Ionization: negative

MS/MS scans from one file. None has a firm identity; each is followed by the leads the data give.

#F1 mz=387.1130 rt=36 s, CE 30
341.1056, 100 <C12H21O11->
96.8587, 58
72.9134, 41
-> Ion formula C13H23O13-; adduct and structure open. Confidence 0.92.

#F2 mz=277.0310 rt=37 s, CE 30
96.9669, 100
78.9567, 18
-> Ion formula C6H14O10P-; adduct and structure open. Much of the strong signal is not assigned to this ion.

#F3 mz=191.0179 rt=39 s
133.0119, 100 <C4H5O5->
191.0179, 93 <C6H7O7- (precursor)>
173.0064, 8 <C6H5O6->
134.0144, 3
-> Likely formula C6H8O7 ([M-H]-, ion C6H7O7-). Confidence 0.77.

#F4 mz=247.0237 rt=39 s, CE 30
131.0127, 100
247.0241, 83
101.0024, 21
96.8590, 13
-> Best ion formula, uncertain: C12H7O6-. Confidence 0.70.

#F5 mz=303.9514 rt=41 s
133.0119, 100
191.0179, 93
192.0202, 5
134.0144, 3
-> Reads as inorganic or metal-containing ion. This scan alone may not settle the call. Confidence 0.78.

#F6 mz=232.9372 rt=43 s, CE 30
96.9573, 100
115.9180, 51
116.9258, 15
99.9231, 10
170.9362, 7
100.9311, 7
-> Reads as inorganic or metal-containing ion. Confidence 0.80.

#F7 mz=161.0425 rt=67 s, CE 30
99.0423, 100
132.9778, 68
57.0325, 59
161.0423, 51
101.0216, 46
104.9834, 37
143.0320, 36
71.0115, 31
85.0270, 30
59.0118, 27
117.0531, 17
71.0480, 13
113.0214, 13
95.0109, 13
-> Precursor loses H2O to 143.0320, CO2 to 117.0531, C2H4O2 to 101.0216. No formula scored well. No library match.

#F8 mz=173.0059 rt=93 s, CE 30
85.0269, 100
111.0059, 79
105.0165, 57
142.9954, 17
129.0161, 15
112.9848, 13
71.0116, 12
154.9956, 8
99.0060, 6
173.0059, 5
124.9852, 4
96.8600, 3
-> Precursor loses CH2O to 142.9954, CO2 to 129.0161, C2H4O2 to 112.9848. No formula scored well. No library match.

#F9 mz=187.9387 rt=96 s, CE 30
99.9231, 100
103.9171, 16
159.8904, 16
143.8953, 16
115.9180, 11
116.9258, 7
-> Reads as inorganic or metal-containing ion. Confidence 0.80.

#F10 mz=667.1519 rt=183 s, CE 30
301.0330, 100 <C15H9O7->
463.0852, 71 <C21H19O12->
96.8626, 25
96.8561, 14
-> Best ion formula, uncertain: C29H31O18-. Confidence 0.68.

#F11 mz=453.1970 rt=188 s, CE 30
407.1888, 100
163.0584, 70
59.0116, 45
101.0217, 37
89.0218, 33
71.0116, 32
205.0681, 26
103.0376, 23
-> Precursor loses CH2O2 to 407.1888. Tentative formulas, best first: C20H29N4O8- (100% of fragment height). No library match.

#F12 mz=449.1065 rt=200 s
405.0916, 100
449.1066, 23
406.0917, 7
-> Ion formula C21H21O11-; adduct and structure open. This scan alone may not settle the call. Much of the strong signal is not assigned to this ion.

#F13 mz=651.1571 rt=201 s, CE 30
285.0385, 100 <C15H9O6->
96.8573, 31
489.1026, 19
96.8643, 13
-> Best ion formula, uncertain: C29H31O17-. This ion alone may not settle the call. Confidence 0.83.

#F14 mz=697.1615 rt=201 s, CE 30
285.0385, 100 <C15H9O6->
489.0983, 19 <C23H21O12->
96.8634, 16
96.8561, 13
447.0951, 9 <C14H23O16->
-> Best ion formula, uncertain: C30H33O19-. Confidence 0.88.

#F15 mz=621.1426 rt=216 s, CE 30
285.0383, 100 <C15H9O6->
489.0992, 21 <C23H21O12->
96.8609, 12
72.7327, 8
-> Likely formula C28H30O16 ([M-H]-, ion C28H29O16-). Confidence 0.84.
Candidates for C28H30O16 [M-H]-, with the chance of each: CC(=O)OCC1OC(Oc2cc(O)c3c(=O)cc(-c4ccc(O)c(O)c4)oc3c2)C(OC2OCC(O)(CO)C2O)C(O)C1O (10%) | other (90%)

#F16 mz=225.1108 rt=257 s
225.1108, 100 <C12H17O4- (precursor)>
207.1004, 33 <C12H15O3->
208.1027, 4
-> Likely formula C12H18O4 ([M-H]-, ion C12H17O4-). This scan alone may not settle the call. Confidence 0.76.

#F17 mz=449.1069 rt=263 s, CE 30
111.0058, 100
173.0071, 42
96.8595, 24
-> Ion formula C21H21O11-; adduct and structure open. Much of the strong signal is not assigned to this ion.

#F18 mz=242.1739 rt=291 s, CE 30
242.1738, 100 <C13H24NO3- (precursor)>
225.1467, 47 <C13H21O3->
181.1562, 35
-> Likely formula C13H25NO3 ([M-H]-, ion C13H24NO3-). Confidence 0.99.
Candidates for C13H25NO3 [M-H]-, with the chance of each: 13-amino-13-oxotridecanoic acid, NC(=O)CCCCCCCCCCCC(=O)O (in silico) (17%) | other (83%)
